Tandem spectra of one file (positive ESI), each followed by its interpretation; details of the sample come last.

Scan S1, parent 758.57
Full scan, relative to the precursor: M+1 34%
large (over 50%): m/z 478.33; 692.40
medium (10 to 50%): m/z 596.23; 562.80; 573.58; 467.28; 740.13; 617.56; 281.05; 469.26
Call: Fragments: 617.56 C37H78O4P+, 478.33 C24H49NO6P+. A weak lead: PC 34:2, C42H80NO8P, [M+H]+. tR 28.9 min. CE 35.

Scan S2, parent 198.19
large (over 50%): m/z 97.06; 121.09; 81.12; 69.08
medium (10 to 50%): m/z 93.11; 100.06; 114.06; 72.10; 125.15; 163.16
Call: Best ion formula, uncertain: C12H24NO+. tR 28.8 min. CE 35.

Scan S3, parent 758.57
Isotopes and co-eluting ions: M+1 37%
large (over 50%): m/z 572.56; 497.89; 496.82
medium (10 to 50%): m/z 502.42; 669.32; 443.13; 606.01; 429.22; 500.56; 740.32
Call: A weak lead: PC 34:2, C42H80NO8P, [M+H]+. tR 28.9 min. CE 35.

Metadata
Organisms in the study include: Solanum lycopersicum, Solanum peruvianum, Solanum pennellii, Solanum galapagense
Acquired on: LTQ-FT (Thermo Fisher Scientific)
Sample: organism: Solanum peruvianum; cultivar: LA3858; tissue: fruit
Data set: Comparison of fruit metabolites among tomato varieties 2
